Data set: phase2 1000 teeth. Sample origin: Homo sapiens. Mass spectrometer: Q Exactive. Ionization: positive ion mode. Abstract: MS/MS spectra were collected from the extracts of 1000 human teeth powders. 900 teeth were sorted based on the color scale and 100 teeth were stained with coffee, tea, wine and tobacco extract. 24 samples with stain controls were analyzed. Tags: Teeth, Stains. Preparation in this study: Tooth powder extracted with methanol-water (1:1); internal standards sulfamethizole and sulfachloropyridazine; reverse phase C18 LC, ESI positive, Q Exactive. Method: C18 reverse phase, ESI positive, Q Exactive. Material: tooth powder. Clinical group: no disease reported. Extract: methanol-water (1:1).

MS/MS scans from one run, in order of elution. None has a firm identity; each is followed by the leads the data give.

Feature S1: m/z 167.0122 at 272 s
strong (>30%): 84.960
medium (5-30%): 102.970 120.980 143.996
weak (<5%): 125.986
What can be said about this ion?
Reads as inorganic or metal-containing ion. Estimated probability 0.80.

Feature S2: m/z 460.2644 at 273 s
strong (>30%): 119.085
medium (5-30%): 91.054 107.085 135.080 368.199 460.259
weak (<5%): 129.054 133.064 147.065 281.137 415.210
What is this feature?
[M+Na]+ of C25H35N5O2; best candidate, uncertain: N=C(N)c1ccc(OCCCC2CCN(CCCOc3ccc(C(=N)N)cc3)CC2)cc1. A better scan would help confirm this. Estimated probability 0.55.
Peak assignments: 135.080: C9H11O+; 119.085: C9H11+; 107.085: C8H11+; 91.054: C7H7+
Chance of each structure for C25H35N5O2 [M+Na]+: N=C(N)c1ccc(OCCCC2CCN(CCCOc3ccc(C(=N)N)cc3)CC2)cc1: 0.55; not listed: 0.45

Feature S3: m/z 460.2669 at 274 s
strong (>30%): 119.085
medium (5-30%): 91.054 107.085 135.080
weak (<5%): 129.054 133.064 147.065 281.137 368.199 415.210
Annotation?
[M+Na]+ of C25H35N5O2; best candidate, uncertain: N=C(N)c1ccc(OCCCC2CCN(CCCOc3ccc(C(=N)N)cc3)CC2)cc1. A better scan would help confirm this. Estimated probability 0.61.
Peak assignments: 135.080: C9H11O+; 119.085: C9H11+; 107.085: C8H11+; 91.054: C7H7+
Chance of each structure for C25H35N5O2 [M+Na]+: N=C(N)c1ccc(OCCCC2CCN(CCCOc3ccc(C(=N)N)cc3)CC2)cc1: 0.61; not listed: 0.39

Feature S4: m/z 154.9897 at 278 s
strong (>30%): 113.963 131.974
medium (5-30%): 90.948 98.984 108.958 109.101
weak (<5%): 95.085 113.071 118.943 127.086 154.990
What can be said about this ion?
Reads as inorganic or metal-containing ion. Estimated probability 0.80.

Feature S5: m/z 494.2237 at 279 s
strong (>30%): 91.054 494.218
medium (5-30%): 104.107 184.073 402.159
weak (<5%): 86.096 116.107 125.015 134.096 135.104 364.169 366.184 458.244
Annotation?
Small ions: 116.107 C6H14NO+, 104.107 C5H14NO+, 91.054 C7H7+.

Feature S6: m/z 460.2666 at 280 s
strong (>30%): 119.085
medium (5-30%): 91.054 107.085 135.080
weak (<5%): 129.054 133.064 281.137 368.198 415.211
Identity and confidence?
[M+Na]+ of C25H35N5O2; best candidate, uncertain: N=C(N)c1ccc(OCCCC2CCN(CCCOc3ccc(C(=N)N)cc3)CC2)cc1. A better scan would help confirm this. Estimated probability 0.61.
Peak assignments: 415.211: C23H28N4NaO2+ loss of C2H7N; 135.080: C9H11O+; 119.085: C9H11+; 107.085: C8H11+; 91.054: C7H7+
Chance of each structure for C25H35N5O2 [M+Na]+: N=C(N)c1ccc(OCCCC2CCN(CCCOc3ccc(C(=N)N)cc3)CC2)cc1: 0.61; not listed: 0.39

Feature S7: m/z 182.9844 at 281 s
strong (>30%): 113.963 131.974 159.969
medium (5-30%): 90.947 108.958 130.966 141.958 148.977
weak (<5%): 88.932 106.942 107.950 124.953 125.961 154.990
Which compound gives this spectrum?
Reads as iron adduct ion (FeC5H7N2O2+). Estimated probability 0.91.

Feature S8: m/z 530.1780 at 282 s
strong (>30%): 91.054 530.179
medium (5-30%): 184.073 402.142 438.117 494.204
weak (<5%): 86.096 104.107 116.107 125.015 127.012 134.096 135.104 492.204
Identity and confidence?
Small ions: 134.096 C9H12N+, 116.107 C6H14NO+, 104.107 C5H14NO+, 91.054 C7H7+.
